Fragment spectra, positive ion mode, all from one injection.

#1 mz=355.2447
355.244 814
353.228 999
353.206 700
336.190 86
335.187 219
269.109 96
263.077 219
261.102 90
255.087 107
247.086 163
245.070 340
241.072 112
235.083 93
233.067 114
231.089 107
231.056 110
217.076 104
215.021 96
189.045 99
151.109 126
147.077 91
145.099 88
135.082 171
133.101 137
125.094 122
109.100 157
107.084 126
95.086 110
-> Tentative composition C20H35O5+. A better scan would help confirm this. Much of the strong signal is not assigned to this ion. RT = 324 s

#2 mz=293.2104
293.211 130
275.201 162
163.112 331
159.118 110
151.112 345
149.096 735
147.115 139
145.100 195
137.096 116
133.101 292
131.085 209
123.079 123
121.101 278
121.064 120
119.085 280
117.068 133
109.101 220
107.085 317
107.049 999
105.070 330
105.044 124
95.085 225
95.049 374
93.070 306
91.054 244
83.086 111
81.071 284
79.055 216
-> Ion formula C18H29O3+; adduct and structure open. A better scan would help confirm this. Estimated probability 0.98. RT = 326 s.
Fragment ions: 79.055 C6H7+; 81.071 C6H9+; 83.086 C6H11+; 91.054 C7H7+; 93.070 C7H9+; 95.049 C6H7O+; 95.085 C7H11+; 105.070 C8H9+; 107.049 C7H7O+; 107.085 C8H11+; 109.101 C8H13+; 119.085 C9H11+; 121.064 C8H9O+; 121.101 C9H13+; 131.085 C10H11+; 133.101 C10H13+; 137.096 C9H13O+; 145.100 C11H13+; 149.096 C10H13O+; 151.112 C10H15O+; 159.118 C12H15+; 163.112 C11H15O+; 275.201 C18H27O2+ loss of H2O; 293.211 C18H29O3+ (precursor)

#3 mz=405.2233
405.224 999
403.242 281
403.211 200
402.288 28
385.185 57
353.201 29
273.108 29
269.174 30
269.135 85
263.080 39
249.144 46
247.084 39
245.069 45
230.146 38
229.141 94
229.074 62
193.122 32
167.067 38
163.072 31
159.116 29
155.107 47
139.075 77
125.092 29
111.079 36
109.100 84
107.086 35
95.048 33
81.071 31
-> Fragments with one fitting formula: 107.086 C8H11+, 81.071 C6H9+. No formula scored well. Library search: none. RT = 330 s

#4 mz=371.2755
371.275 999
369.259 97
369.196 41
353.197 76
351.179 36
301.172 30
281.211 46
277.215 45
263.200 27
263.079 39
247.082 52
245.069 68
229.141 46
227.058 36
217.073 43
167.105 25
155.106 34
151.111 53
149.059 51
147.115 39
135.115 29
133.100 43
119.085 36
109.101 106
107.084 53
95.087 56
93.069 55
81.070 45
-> Fragments with one fitting formula: 95.087 C7H11+. No formula scored well. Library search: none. RT = 331 s

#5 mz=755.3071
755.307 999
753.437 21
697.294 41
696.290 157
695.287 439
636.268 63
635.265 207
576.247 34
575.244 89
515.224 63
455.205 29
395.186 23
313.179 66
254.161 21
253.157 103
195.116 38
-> Tentative composition C34H52NaO17+. Estimated probability 0.67. RT = 332 s.
Fragment ions: 455.205 C24H32NaO7+; 515.224 C26H36NaO9+; 575.244 C28H40NaO11+; 695.287 C32H48NaO15+ loss of C2H4O2; 755.307 C34H52NaO17+ (precursor)

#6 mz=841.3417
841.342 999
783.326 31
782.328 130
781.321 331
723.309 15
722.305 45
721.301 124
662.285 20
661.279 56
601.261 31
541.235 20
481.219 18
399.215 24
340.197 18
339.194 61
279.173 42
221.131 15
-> Mass differences fit C2H4O2 to 781.321, C6H12O6 to 661.279. No formula scored well. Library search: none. RT = 341 s

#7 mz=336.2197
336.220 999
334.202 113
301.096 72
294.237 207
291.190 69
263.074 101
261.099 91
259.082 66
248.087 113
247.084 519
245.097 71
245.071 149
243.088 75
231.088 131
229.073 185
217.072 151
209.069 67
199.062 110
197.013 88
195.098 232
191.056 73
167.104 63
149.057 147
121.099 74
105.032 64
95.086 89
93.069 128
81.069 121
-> Tentative composition C19H30NO4+. The call may need more than this one scan. RT = 351 s

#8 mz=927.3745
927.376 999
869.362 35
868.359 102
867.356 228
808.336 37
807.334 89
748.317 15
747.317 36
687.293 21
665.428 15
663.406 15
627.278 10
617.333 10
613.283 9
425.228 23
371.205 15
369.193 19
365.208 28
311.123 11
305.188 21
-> Mass differences fit C2H4O2 to 867.356, C6H12O6 to 747.317. No formula scored well. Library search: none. RT = 353 s

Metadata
Acquired on: impact
Sample: run type: blank; method: C18 RP-UHPLC, positive mode, Bruker Maxis Impact
Study: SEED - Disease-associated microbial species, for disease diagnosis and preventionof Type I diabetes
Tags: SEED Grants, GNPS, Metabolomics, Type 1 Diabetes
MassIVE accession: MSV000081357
